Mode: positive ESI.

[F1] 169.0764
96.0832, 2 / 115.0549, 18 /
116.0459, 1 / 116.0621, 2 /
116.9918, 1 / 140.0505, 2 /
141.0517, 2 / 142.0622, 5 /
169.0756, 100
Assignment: Tentatively Norharman, c1ccc2c(c1)[nH]c1cnccc12 (C11H8N2, [M+H]+). Likely class: Indoles and derivatives. It comes off at 155 s.
Fragment ions: 169.0756: C11H9N2+ precursor; 140.0505: C10H6N+ loss of CH3N; 115.0549: C9H7+ loss of C2H2N2
Chance of each structure for C11H8N2 [M+H]+: Norharman, c1ccc2c(c1)[nH]c1cnccc12, p=61%; Carboline, c1ccc2c(c1)[nH]c1ncccc12, p=4%; none of these, p=35%

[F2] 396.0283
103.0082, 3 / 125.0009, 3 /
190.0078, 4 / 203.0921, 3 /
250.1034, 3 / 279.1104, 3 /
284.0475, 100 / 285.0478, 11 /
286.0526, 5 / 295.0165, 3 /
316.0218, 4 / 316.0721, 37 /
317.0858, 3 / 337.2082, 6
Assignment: Ion C15H14N3O6S2+, likely [M+H]+ of C15H13N3O6S2; structure open. It comes off at 214 s.
Fragment ions: 316.0721: C15H14N3O3S+ loss of SO3; 316.0218: C14H10N3O2S2+ loss of CH4O4; 285.0478: C14H9N2O5+ loss of CH5NOS2; 284.0475: C14H10N3O2S+ loss of CH4O4S

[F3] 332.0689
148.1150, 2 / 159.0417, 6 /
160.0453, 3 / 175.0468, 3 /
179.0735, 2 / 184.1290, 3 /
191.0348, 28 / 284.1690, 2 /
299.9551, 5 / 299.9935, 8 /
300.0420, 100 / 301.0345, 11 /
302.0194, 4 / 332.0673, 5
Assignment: Tentatively COC(=O)Nc1nc2ccc(S(=O)(=O)c3ccccc3)cc2[nH]1 (C15H13N3O4S, [M+H]+). It comes off at 238 s.
Fragment ions: 332.0673: C15H14N3O4S+ precursor; 300.0420: C14H10N3O3S+ loss of CH4O; 191.0348: C10H7O4+ loss of C5H7N3S
Chance of each structure for C15H13N3O4S [M+H]+: COC(=O)Nc1nc2ccc(S(=O)(=O)c3ccccc3)cc2[nH]1, p=53%; none of these, p=47%

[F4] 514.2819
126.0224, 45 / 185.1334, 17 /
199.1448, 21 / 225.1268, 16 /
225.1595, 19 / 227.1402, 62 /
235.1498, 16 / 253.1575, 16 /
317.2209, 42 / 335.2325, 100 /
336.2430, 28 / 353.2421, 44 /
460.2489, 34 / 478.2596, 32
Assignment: Tentatively 7-oxo-taurodeoxycholate, CC(CCC(=O)NCCS(=O)(=O)O)C1CCC2C3C(=O)CC4CC(O)CCC4(C)C3CC(O)C12C (C26H43NO7S, [M+H]+). Likely class: Steroids and steroid derivatives. It comes off at 242 s.
Fragment ions: 478.2596: C26H40NO5S+ loss of 2 H2O; 460.2489: C26H38NO4S+ loss of 3 H2O; 253.1575: C18H21O+; 225.1268: C16H17O+; 185.1334: C14H17+; 126.0224: C2H8NO3S+
Chance of each structure for C26H43NO7S [M+H]+: 7-oxo-taurodeoxycholate, CC(CCC(=O)NCCS(=O)(=O)O)C1CCC2C3C(=O)CC4CC(O)CCC4(C)C3CC(O)C12C, p=52%; none of these, p=48%

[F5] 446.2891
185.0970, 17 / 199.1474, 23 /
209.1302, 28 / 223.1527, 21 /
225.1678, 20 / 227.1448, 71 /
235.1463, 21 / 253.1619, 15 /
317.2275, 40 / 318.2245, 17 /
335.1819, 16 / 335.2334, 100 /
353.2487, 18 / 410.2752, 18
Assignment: Tentatively 7-oxo-glycodeoxycholate, CC(CCC(=O)NCC(=O)O)C1CCC2C3C(=O)CC4CC(O)CCC4(C)C3CC(O)C12C (C26H41NO6, [M+H-H2O]+). Likely class: Steroids and steroid derivatives. It comes off at 256 s.
Fragment ions: 353.2487: C24H33O2+ loss of C2H7NO3; 335.2334: C24H31O+ loss of C2H9NO4; 335.1819: C19H27O5+ loss of C7H13N; 318.2245: C16H32NO5+ loss of C10H8; 317.2275: C24H29+ loss of C2H11NO5; 235.1463: C18H19+; 227.1448: C16H19O+; 223.1527: C10H23O5+; 209.1302: C16H17+; 199.1474: C15H19+; 185.0970: C13H13O+
Chance of each structure for C26H41NO6 [M+H-H2O]+: 7-oxo-glycodeoxycholate, CC(CCC(=O)NCC(=O)O)C1CCC2C3C(=O)CC4CC(O)CCC4(C)C3CC(O)C12C, p=50%; none of these, p=50%

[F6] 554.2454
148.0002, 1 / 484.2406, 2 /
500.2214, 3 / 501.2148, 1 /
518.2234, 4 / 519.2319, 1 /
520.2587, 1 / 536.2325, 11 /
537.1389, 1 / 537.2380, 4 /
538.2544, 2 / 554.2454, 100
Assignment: Tentative composition C29H36N3O8+. This scan alone may not settle the call. It comes off at 258 s.

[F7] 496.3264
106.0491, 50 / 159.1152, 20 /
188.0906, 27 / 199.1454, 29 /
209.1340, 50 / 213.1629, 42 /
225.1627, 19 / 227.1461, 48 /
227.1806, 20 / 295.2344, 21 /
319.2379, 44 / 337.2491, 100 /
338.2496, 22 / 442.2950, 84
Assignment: Likely Ser-CA, CC(CCC(=O)NC(CO)C(=O)O)C1CCC2C3C(O)CC4CC(O)CCC4(C)C3CC(O)C12C or a close isomer (C27H45NO7, [M+H]+). Likely class: Steroids and steroid derivatives. It comes off at 265 s.
Fragment ions: 442.2950: C27H40NO4+ loss of 3 H2O; 337.2491: C24H33O+ loss of C3H13NO6; 227.1806: C17H23+; 225.1627: C17H21+; 213.1629: C16H21+; 209.1340: C16H17+; 188.0906: C8H14NO4+; 159.1152: C12H15+; 106.0491: C3H8NO3+
Chance of each structure for C27H45NO7 [M+H]+: Ser-CA, CC(CCC(=O)NC(CO)C(=O)O)C1CCC2C3C(O)CC4CC(O)CCC4(C)C3CC(O)C12C, p=33%; none of these, p=67%

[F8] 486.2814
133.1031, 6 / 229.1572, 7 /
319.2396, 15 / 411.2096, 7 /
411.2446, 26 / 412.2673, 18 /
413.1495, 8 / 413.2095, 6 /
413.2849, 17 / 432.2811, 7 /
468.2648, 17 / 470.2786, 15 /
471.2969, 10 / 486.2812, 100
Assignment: Tentative composition C26H41NNaO6+. This scan alone may not settle the call. It comes off at 271 s.

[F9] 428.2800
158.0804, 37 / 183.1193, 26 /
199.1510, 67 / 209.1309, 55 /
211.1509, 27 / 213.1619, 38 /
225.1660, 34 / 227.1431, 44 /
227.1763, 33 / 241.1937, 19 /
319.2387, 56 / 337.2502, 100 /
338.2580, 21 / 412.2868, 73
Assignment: Tentative composition C26H38NO4+. May be an in-source fragment. It comes off at 271 s.
Fragment ions: 337.2502: C24H33O+ loss of C2H5NO3; 319.2387: C24H31+ loss of C2H7NO4; 241.1937: C18H25+ loss of C8H13NO4; 227.1431: C16H19O+; 213.1619: C16H21+; 209.1309: C16H17+; 158.0804: C7H12NO3+

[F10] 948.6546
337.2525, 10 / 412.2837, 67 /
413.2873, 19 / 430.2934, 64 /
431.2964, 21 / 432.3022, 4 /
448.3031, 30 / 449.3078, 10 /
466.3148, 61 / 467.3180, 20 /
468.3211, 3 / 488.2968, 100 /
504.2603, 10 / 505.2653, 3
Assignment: Tentative composition C52H90N3O12+. This ion alone may not settle the call. It comes off at 276 s.
Fragment ions: 337.2525: C24H33O+

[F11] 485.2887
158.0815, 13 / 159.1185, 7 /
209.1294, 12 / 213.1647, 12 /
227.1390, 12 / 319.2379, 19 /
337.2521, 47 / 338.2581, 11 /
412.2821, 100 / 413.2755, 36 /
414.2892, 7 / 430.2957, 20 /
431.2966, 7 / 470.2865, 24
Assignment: Tentative composition C26H45O6S+. This scan alone may not settle the call. It comes off at 277 s.
Fragment ions: 213.1647: C16H21+; 159.1185: C9H19S+

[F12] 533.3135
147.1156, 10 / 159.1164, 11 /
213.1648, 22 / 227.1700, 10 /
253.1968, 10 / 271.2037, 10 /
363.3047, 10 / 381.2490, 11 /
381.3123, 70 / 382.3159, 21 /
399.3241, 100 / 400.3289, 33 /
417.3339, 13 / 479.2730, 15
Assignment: Tentative composition C27H49O8S+. This scan alone may not settle the call. Much of the strong signal is not assigned to this ion. It comes off at 294 s.

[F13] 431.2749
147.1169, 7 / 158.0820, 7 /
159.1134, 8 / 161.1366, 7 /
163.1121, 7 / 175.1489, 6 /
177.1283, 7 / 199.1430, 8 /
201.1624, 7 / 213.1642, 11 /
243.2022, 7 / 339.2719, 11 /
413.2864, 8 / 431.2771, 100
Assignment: Tentative composition C24H40NaO5+. This scan alone may not settle the call. It comes off at 300 s.

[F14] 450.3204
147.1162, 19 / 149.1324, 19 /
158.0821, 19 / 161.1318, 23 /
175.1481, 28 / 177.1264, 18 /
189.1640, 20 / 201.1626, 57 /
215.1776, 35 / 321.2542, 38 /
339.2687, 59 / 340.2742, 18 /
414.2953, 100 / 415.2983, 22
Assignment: Composition C26H44NO5+; not identified further. Likely class: Steroids and steroid derivatives. It comes off at 300 s.
Fragment ions: 339.2687: C24H35O+ loss of C2H9NO4; 321.2542: C24H33+ loss of C2H11NO5; 215.1776: C16H23+; 201.1626: C15H21+; 189.1640: C14H21+; 177.1264: C12H17O+; 175.1481: C13H19+; 161.1318: C12H17+; 158.0821: C7H12NO3+; 149.1324: C11H17+; 147.1162: C11H15+

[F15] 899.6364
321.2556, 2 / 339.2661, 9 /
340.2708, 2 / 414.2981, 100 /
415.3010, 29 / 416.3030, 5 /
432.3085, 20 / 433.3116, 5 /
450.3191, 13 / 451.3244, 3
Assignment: Tentative composition C52H87N2O10+. This scan alone may not settle the call. It comes off at 307 s.
Fragment ions: 432.3085: C26H42NO4+; 414.2981: C26H40NO3+
Chance of each structure for C26H43NO5 [2M+H]+: glycodeoxycholic acid, CC(CCC(=O)NCC(=O)O)C1CCC2C3CCC4CC(O)CCC4(C)C3CC(O)C12C, p=25%; Glycoursodeoxycholic acid, CC(CCC(=O)NCC(=O)O)C1CCC2C3C(O)CC4CC(O)CCC4(C)C3CCC12C, p=21%; Glycohyodeoxycholic acid, CC(CCC(=O)NCC(=O)O)C1CCC2C3CC(O)C4CC(O)CCC4(C)C3CCC12C, p=3%; none of these, p=51%

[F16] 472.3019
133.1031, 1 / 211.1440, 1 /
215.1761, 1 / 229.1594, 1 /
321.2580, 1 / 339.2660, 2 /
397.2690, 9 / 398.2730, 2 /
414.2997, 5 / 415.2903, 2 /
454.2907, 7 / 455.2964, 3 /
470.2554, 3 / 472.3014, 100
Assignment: Tentatively glycodeoxycholic acid, CC(CCC(=O)NCC(=O)O)C1CCC2C3CCC4CC(O)CCC4(C)C3CC(O)C12C (C26H43NO5, [M+Na]+). Likely class: Steroids and steroid derivatives. It comes off at 307 s.
Fragment ions: 472.3014: C26H43NNaO5+ precursor; 454.2907: C26H41NNaO4+ loss of H2O; 397.2690: C24H38NaO3+ loss of C2H5NO2; 321.2580: C24H33+ loss of C2H10NNaO5; 229.1594: C16H21O+
Chance of each structure for C26H43NO5 [M+Na]+: glycodeoxycholic acid, CC(CCC(=O)NCC(=O)O)C1CCC2C3CCC4CC(O)CCC4(C)C3CC(O)C12C, p=61%; CC(CCC(=O)NCC(=O)O)C1CCC2C3C(O)CC4CCCCC4(C)C3CC(O)C12C (in silico), p=3%; none of these, p=36%

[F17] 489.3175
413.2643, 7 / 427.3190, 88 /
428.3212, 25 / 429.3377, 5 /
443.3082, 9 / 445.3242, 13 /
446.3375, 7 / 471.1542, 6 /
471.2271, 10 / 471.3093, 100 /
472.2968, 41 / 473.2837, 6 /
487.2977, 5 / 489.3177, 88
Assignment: Ion C27H46NaO6+, likely [M+Na]+ of C27H46O6; structure open. Likely class: Steroids and steroid derivatives. It comes off at 313 s.
Fragment ions: 489.3177: C27H46NaO6+ precursor; 473.2837: C26H42NaO6+ loss of CH4; 471.3093: C27H44NaO5+ loss of H2O; 445.3242: C26H46NaO4+ loss of CO2; 443.3082: C26H44NaO4+ loss of CH2O2; 427.3190: C26H44NaO3+ loss of CH2O3
Chance of each structure for C27H46O6 [M+Na]+: CC(CCC(O)C(C)C(=O)O)C1CCC2C3C(O)CC4CC(O)CCC4(C)C3CC(O)C12C, p=7%; CC(CCCC(C)(O)C(=O)O)C1CCC2C3C(O)CC4CC(O)CCC4(C)C3CC(O)C12C, p=5%; none of these, p=88%

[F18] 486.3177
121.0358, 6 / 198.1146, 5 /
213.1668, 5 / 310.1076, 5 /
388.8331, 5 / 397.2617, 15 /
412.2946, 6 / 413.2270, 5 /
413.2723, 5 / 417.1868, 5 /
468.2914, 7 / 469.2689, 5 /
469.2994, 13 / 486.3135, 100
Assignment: Tentative composition C27H45NNaO5+. This scan alone may not settle the call. It comes off at 318 s.

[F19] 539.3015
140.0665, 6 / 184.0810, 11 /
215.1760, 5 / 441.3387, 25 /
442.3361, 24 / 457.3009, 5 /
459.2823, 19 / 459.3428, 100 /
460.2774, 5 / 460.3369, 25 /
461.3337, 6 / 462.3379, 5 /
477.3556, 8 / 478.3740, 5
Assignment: Tentative composition C27H48NaO7S+. Likely class: Steroids and steroid derivatives. It comes off at 327 s.
Fragment ions: 459.3428: C27H48NaO4+ loss of SO3; 457.3009: C25H45O5S+ loss of C2H3NaO2

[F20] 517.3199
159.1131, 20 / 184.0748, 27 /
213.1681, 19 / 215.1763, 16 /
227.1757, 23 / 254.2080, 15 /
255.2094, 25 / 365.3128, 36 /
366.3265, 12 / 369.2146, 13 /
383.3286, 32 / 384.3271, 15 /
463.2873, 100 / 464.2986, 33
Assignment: Tentative composition C27H49O7S+. It comes off at 329 s.

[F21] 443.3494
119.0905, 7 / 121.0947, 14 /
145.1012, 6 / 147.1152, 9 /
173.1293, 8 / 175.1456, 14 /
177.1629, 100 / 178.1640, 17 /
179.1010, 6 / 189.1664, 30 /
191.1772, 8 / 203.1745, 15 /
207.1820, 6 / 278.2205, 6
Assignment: Tentative composition C29H47O3+. This scan alone may not settle the call. It comes off at 335 s.
Fragment ions: 177.1629: C13H21+; 147.1152: C11H15+; 145.1012: C11H13+

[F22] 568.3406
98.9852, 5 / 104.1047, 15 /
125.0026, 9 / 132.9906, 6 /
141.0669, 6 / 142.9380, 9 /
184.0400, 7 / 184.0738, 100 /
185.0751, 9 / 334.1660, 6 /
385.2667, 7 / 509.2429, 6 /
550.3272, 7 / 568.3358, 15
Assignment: A weak lead: LPC 22:6, C30H50NO7P, [M+H]+. It comes off at 350 s.
Fragment ions: 568.3358: C30H51NO7P+ precursor; 550.3272: C30H49NO6P+ loss of H2O; 184.0400: C11H6NO2+; 141.0669: C4H14O3P+; 98.9852: H4O4P+

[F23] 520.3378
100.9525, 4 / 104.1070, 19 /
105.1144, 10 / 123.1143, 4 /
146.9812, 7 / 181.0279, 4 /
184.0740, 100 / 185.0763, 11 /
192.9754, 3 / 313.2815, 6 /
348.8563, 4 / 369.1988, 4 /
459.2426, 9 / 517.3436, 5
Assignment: Ion C26H51NO7P+, likely [M+H]+ of C26H50NO7P; structure open. Likely class: Glycerophospholipids. This scan alone may not settle the call. It comes off at 350 s.
Fragment ions: 104.1070: C5H14NO+

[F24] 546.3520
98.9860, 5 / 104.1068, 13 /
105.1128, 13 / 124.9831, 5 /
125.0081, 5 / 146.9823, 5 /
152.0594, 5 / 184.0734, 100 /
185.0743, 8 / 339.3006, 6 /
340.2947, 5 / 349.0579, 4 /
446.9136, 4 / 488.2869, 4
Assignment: A weak lead: LPC 20:3, C28H52NO7P, [M+H]+. It comes off at 358 s.
Fragment ions: 184.0734: C5H15NO4P+; 104.1068: C5H14NO+

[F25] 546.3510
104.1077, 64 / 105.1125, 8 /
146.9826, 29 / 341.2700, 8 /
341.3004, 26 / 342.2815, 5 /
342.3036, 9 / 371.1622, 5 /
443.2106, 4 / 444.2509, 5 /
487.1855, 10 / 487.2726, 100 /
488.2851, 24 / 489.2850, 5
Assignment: A weak lead: LPC 18:0, C26H54NO7P, [M+Na]+. It comes off at 385 s.

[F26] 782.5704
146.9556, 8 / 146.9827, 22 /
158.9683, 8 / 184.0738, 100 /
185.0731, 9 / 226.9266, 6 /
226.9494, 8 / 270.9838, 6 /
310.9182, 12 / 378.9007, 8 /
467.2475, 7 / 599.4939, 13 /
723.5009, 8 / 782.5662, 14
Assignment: A weak lead: PC 36:4, C44H80NO8P, [M+H]+. It comes off at 488 s.
Fragment ions: 782.5662: C44H81NO8P+ precursor; 723.5009: C41H72O8P+ loss of C3H9N; 158.9683: CH4O7P+; 146.9827: C4H4O4P+

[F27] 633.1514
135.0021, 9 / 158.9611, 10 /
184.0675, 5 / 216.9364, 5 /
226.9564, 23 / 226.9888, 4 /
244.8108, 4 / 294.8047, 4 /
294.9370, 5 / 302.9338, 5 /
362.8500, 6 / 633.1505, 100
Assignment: Likely siloxane background ion. This scan alone may not settle the call. It comes off at 489 s.

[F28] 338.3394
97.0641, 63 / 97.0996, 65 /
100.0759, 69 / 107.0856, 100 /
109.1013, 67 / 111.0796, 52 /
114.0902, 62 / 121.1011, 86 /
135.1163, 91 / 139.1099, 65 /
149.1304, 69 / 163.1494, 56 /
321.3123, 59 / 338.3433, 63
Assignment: Ion C22H44NO+, likely [M+H]+ of C22H43NO; structure open. Likely class: Fatty Acyls. It comes off at 496 s.
Fragment ions: 338.3433: C22H44NO+ precursor; 321.3123: C22H41O+ loss of NH3; 163.1494: C12H19+ loss of C10H25NO; 139.1099: C9H15O+ loss of C13H29N; 135.1163: C10H15+; 121.1011: C9H13+; 114.0902: C6H12NO+; 111.0796: C7H11O+; 109.1013: C8H13+; 107.0856: C8H11+; 100.0759: C5H10NO+; 97.0996: C7H13+; 97.0641: C6H9O+

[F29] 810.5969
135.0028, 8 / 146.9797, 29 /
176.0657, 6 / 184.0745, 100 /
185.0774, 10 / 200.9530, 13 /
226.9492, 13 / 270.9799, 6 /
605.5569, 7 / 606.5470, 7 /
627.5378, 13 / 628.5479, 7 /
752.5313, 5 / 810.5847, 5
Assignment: Likely the lipid PC 38:4 (C46H84NO8P, [M+H]+). It comes off at 504 s.
Fragment ions: 627.5378: C41H71O4+ loss of C5H14NO4P; 606.5470: C38H72NO4+; 605.5569: C36H78O4P+

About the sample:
Source given for the study: animalia
Mass spectrometer: maXis
Preparation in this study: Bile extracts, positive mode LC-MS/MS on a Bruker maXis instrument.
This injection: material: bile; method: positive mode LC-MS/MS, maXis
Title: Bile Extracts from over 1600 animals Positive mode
Tags: Bile Acids, Animals, Bile Salts
